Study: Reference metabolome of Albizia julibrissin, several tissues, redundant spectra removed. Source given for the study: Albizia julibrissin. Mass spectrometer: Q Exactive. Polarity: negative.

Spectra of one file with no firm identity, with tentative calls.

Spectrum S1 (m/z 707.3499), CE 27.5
59.0125 24
71.0126 18
89.0232 17
101.0233 13
197.1177 28 C11H17O3-
291.1966 24 C18H27O3-
309.2072 100 C18H29O4-
310.2105 9
397.1351 21 C15H25O12-
415.1457 25 C15H27O13-
-> Best ion formula, uncertain: C33H55O16-. Confidence 0.68.

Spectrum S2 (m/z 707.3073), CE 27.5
59.0125 4
211.1337 6 C12H19O3-
227.0346 83 C13H7O4-
228.0376 5
255.0298 100
256.0354 11
277.2173 6 C18H29O2-
284.0327 54 C15H8O6-•
285.0398 17 C15H9O6-
707.3069 80 C39H47O12- precursor
-> Best ion formula, uncertain: C39H47O12-. Confidence 0.58.
Chance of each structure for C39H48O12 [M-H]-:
  0.15 CCC=CCC=CCC=CCCCCCCCC(=O)OCC1OC(Oc2c(-c3ccc(O)cc3)oc3cc(O)cc(O)c3c2=O)C(O)C(O)C1O (in silico)
  0.85 other

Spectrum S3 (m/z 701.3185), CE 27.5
151.0029 10
226.0274 7
243.0297 20 C13H7O5-
254.0218 7
255.0299 24
271.0249 100
272.0287 8
300.0276 92 C15H8O7-•
301.0348 35 C15H9O7-
701.3184 94 C37H49O13- precursor
-> C37H49O13-; most likely C37H50O13 as [M-H]-. No structure assigned. Likely class: Flavonoids. Confidence 0.87.

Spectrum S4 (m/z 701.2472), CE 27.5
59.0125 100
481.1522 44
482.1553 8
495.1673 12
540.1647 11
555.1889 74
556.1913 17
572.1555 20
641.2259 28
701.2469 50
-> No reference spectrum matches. Formula candidates: C34H39F2N4O8S- (score 0.81, explains 100%). The first would be C34H40F2N4O8S as [M-H]-. Losses from the precursor: C2H4O2 to 641.2259, C6H10O4 to 555.1889.

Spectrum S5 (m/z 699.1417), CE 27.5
59.0125 15
88.9867 34
151.0026 15
195.0659 15 C10H11O4-
255.0297 20
271.0249 42
300.0273 100 C15H8O7-•
301.0347 42 C15H9O7-
609.1461 98 C27H29O16-
610.1506 13
-> C29H31O20-; most likely C28H30O18 as [M+HCOO]-. No structure assigned. Confidence 0.89.

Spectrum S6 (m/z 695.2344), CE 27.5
132.0207 23
134.0364 25 C8H6O2-•
160.0158 92
175.0394 93 C10H7O3-
181.0864 22 C10H13O3-
193.0501 20 C10H9O4-
199.0969 37 C10H15O4-
327.1237 18 C19H19O5-
337.0930 100 C16H17O8-
695.2319 31 C36H39O14- precursor
-> Tentatively Pinoresinol-4'-o-[6'-o-(e)-feruloyl]-beta-glucopyranoside, COc1cc(C=CC(=O)OCC2OC(Oc3ccc(C4OCC5C(c6ccc(O)c(OC)c6)OCC45)cc3OC)C(O)C(O)C2O)ccc1O or a related isomer (C36H40O14, [M-H]-). Confidence 0.52.
Chance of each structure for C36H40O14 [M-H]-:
  0.06 COc1cc(C=CC(=O)OC2C(Oc3ccc(C4OCC5C(c6ccc(O)c(OC)c6)OCC45)cc3OC)OC(CO)C(O)C2O)ccc1O (in silico)
  0.04 COc1cc(C=CC(=O)OC2C(O)C(CO)OC(Oc3ccc(C4OCC5C(c6ccc(O)c(OC)c6)OCC45)cc3OC)C2O)ccc1O (in silico)
  0.03 Pinoresinol-4'-o-[6'-o-(e)-feruloyl]-beta-glucopyranoside, COc1cc(C=CC(=O)OCC2OC(Oc3ccc(C4OCC5C(c6ccc(O)c(OC)c6)OCC45)cc3OC)C(O)C(O)C2O)ccc1O
  0.87 other

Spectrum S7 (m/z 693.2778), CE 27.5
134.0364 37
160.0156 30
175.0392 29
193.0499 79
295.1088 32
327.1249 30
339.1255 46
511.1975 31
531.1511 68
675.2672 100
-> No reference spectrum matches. Formula candidates: C35H41N4O11- (score 0.31, explains 92%). Losses from the precursor: H2O to 675.2672.

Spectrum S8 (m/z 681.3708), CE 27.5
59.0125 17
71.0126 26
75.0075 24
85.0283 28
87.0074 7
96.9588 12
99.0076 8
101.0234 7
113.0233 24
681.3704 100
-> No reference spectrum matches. Formula candidates: C33H53N4O11- (score 0.20, explains 87%).

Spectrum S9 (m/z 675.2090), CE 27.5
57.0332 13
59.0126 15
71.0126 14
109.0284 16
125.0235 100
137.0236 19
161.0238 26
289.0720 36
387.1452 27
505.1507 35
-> C36H35O13-; most likely C36H36O13 as [M-H]-. No structure assigned.

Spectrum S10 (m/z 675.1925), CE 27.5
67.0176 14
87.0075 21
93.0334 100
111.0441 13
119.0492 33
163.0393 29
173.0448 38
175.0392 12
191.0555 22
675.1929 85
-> Best ion formula, uncertain: C32H35O16-. This spectrum alone may not be enough to confirm it.

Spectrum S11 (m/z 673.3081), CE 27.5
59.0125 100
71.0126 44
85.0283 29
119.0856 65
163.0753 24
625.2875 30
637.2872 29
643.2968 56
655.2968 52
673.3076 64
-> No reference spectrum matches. No confident formula. Losses from the precursor: H2O to 655.2968, CH2O to 643.2968, 2 H2O to 637.2872.

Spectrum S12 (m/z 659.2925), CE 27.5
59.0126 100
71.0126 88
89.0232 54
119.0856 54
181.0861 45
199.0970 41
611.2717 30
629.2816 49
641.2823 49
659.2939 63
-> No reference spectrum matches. No confident formula. Losses from the precursor: H2O to 641.2823, CH2O to 629.2816.

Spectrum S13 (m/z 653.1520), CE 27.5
243.0298 6 C13H7O5-
255.0298 17
271.0250 36
272.0296 3
299.0204 2
300.0277 83 C15H8O7-•
301.0312 6
315.0513 100 C16H11O7-
316.0549 8
653.1508 2 C32H29O15- precursor
-> Tentatively isorhamnetin 3-O-(6"-O-feruloyl)-glucoside, COc1cc(C=CC(=O)OCC2OC(Oc3c(-c4ccc(O)c(OC)c4)oc4cc(O)cc(O)c4c3=O)C(O)C(O)C2O)ccc1O or a related isomer (C32H30O15, [M-H]-). Confidence 0.52.

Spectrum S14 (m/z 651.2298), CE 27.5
99.0076 12
271.0250 18
281.0820 15 C17H13O4-
297.0773 27 C17H13O5-
300.0277 28 C15H8O7-•
309.0771 47 C18H13O5-
312.1005 24 C18H16O5-•
324.1003 36 C19H16O5-•
327.1238 67 C19H19O5-
339.1237 100 C20H19O5-
-> Tentatively COc1cc(C2Oc3c(OC)cc(C=CCOC4OC(CO)C(O)C(O)C4OC4OCC(O)(CO)C4O)cc3C2CO)ccc1O or a related isomer (C31H40O15, [M-H]-). Confidence 0.51.
Chance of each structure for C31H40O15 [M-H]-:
  0.24 COc1cc(C2Oc3c(OC)cc(C=CCO)cc3C2CO)ccc1OC1OC(CO)C(O)C(O)C1OC1OCC(O)(CO)C1O
  0.08 COc1cc(C2Oc3c(OC)cc(C=CCOC4OC(CO)C(O)C(O)C4OC4OCC(O)(CO)C4O)cc3C2CO)ccc1O
  0.68 other

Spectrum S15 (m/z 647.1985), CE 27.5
71.0126 10
73.0282 11
119.0493 100
160.0159 30
161.0238 11 C9H5O3-
163.0394 75 C9H7O3-
175.0394 32 C10H7O3-
323.0764 10
337.0928 26 C16H17O8-
501.1406 46 C25H25O11-
-> C31H35O15-; most likely C31H36O15 as [M-H]-. No structure assigned. Confidence 0.99.

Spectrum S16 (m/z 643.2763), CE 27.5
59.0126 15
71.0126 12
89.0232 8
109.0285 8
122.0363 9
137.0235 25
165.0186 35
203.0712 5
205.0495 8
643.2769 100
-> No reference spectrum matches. No confident formula. Fragments with one fitting formula: 122.0363 C5H4N3O-.

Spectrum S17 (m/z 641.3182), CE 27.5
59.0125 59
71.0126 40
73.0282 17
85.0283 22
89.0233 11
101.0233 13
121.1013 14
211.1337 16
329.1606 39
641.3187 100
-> C32H49O13-; most likely C32H50O13 as [M-H]-. No structure assigned.

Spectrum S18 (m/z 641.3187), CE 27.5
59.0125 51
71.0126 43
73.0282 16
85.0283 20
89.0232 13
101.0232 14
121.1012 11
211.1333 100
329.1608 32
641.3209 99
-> C32H49O13-; most likely C32H50O13 as [M-H]-. No structure assigned.

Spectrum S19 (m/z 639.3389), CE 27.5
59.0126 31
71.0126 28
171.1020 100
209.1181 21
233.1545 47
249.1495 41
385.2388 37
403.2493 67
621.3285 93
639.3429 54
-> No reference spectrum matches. Formula candidates: C34H47N4O8- (score 0.12, explains 96%). Losses from the precursor: H2O to 621.3285.

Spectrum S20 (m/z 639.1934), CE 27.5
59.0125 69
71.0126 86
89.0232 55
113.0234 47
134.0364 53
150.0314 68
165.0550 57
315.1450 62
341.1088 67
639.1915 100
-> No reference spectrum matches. No confident formula. Fragments with one fitting formula: 150.0314 C6H4N3O2-.

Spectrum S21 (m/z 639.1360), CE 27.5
59.0125 10
71.0129 9 C3H3O2-
151.0028 12
243.0294 12 C13H7O5-
255.0297 31
271.0247 65
300.0273 100 C15H8O7-•
301.0345 37
463.0883 51 C21H19O12-
639.1359 38 C31H27O15- precursor
-> Tentatively Quercetin-3-O-(6"-feruloyl)-.beta.-galactopyranoside, COc1cc(C=CC(=O)OCC2OC(Oc3c(-c4ccc(O)c(O)c4)oc4cc(O)cc(O)c4c3=O)C(O)C(O)C2O)ccc1O or a related isomer (C31H28O15, [M-H]-). Confidence 0.52.
Chance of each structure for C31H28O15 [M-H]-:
  0.38 Quercetin-3-O-(6"-feruloyl)-.beta.-galactopyranoside, COc1cc(C=CC(=O)OCC2OC(Oc3c(-c4ccc(O)c(O)c4)oc4cc(O)cc(O)c4c3=O)C(O)C(O)C2O)ccc1O
  0.03 COc1ccc(C=CC(=O)OCC2OC(Oc3c(-c4ccc(O)c(O)c4)oc4cc(O)cc(O)c4c3=O)C(O)C(O)C2O)cc1O (in silico)
  0.59 other

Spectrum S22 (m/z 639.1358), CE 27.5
59.0125 31
71.0127 21
235.1334 17
243.0298 15 C13H7O5-
255.0299 24
271.0248 69
300.0275 100 C15H8O7-•
301.0346 42
463.0881 50 C21H19O12-
639.1353 41 C31H27O15- precursor
-> Tentatively Quercetin-3-O-(6"-feruloyl)-.beta.-galactopyranoside, COc1cc(C=CC(=O)OCC2OC(Oc3c(-c4ccc(O)c(O)c4)oc4cc(O)cc(O)c4c3=O)C(O)C(O)C2O)ccc1O or a related isomer (C31H28O15, [M-H]-). Likely class: Flavonoids. Confidence 0.52.
Chance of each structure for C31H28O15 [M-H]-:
  0.38 Quercetin-3-O-(6"-feruloyl)-.beta.-galactopyranoside, COc1cc(C=CC(=O)OCC2OC(Oc3c(-c4ccc(O)c(O)c4)oc4cc(O)cc(O)c4c3=O)C(O)C(O)C2O)ccc1O
  0.03 COc1ccc(C=CC(=O)OCC2OC(Oc3c(-c4ccc(O)c(O)c4)oc4cc(O)cc(O)c4c3=O)C(O)C(O)C2O)cc1O (in silico)
  0.59 other

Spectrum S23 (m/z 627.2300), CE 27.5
59.0125 100
165.0183 26
179.0706 25 C10H11O3-
180.0420 27 C9H8O4-•
195.0655 42 C10H11O4-
225.0764 59 C11H13O5-
327.0873 19 C18H15O6-
342.1106 23 C19H18O6-•
357.1342 86 C20H21O6-
405.1555 20 C21H25O8-
-> The ion is C29H39O15-. Confidence 1.00.

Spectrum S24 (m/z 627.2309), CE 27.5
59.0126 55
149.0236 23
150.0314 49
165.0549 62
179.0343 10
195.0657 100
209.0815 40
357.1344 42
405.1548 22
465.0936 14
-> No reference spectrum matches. Formula candidates: C30H35N4O11- (score 0.11, explains 91%). Fragments with one fitting formula: 150.0314 C6H4N3O2-.

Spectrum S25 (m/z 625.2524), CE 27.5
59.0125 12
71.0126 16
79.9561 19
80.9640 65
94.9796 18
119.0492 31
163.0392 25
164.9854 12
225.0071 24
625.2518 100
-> C27H45O14S-; most likely C27H46O14S as [M-H]-. No structure assigned.

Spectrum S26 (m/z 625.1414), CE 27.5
151.0030 18
178.9978 18
209.1175 17 C12H17O3-
243.0296 16 C13H7O5-
271.0249 67
287.0197 24
299.0198 52
316.0223 85 C15H8O8-•
317.0300 50 C15H9O8-
625.1410 100 C27H29O17- precursor
-> [M-H]- of C27H30O17; probably myricetin-3-rutinoside, CC1OC(OCC2OC(Oc3c(-c4cc(O)c(O)c(O)c4)oc4cc(O)cc(O)c4c3=O)C(O)C(O)C2O)C(O)C(O)C1O or a near isomer. Confidence 0.78.

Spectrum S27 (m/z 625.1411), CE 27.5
59.0126 19
137.0234 20
151.0028 19
195.0656 19 C10H11O4-
271.0249 47
299.0198 42
316.0224 62 C15H8O8-•
317.0296 31 C15H9O8-
421.1871 100
625.1410 75 C27H29O17- precursor
-> The ion is C27H29O17-. Confidence 1.00.

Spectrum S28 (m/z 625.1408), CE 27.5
151.0028 12
178.9978 15
243.0296 10 C13H7O5-
271.0249 45
287.0200 15
288.0278 10
299.0198 54
316.0224 100 C15H8O8-•
317.0284 17
625.1406 61 C27H29O17- precursor
-> [M-H]- of C27H30O17; probably myricetin-3-rutinoside, CC1OC(OCC2OC(Oc3c(-c4cc(O)c(O)c(O)c4)oc4cc(O)cc(O)c4c3=O)C(O)C(O)C2O)C(O)C(O)C1O or a near isomer. Confidence 0.78.

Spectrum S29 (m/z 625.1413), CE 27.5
151.0028 24
178.9979 13
255.0296 14
271.0248 26
299.0198 14
300.0274 56 C15H8O7-•
301.0351 71 C15H9O7-
463.0882 100 C21H19O12-
464.0915 11
625.1412 13 C27H29O17- precursor
-> Tentatively q-Gal-glu, O=c1c(OC2OC(CO)C(O)C(O)C2O)c(-c2ccc(O)c(O)c2)oc2cc(OC3OC(CO)C(O)C(O)C3O)cc(O)c12 or a related isomer (C27H30O17, [M-H]-). Confidence 0.62.
Chance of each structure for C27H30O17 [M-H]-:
  0.62 q-Gal-glu, O=c1c(OC2OC(CO)C(O)C(O)C2O)c(-c2ccc(O)c(O)c2)oc2cc(OC3OC(CO)C(O)C(O)C3O)cc(O)c12
  0.04 COC1OC(Oc2cc(O)c3c(=O)c(OC4OC(CO)C(O)C(O)C4O)c(-c4ccc(O)c(O)c4)oc3c2)C(O)C(O)C1O
  0.34 other

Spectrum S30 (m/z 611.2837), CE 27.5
78.9578 68
96.9685 12
152.9950 80 C3H6O5P-
195.1384 20 C12H19O2-
223.0009 9 C6H8O7P-
241.0116 25 C6H10O8P-
277.2175 20 C18H29O2-
295.2280 63 C18H31O3-
315.0482 11 C9H16O10P-
611.2838 100 C27H48O13P- precursor
-> Probably PI 18:1, C27H49O13P, as [M-H]-. Confidence 0.72.
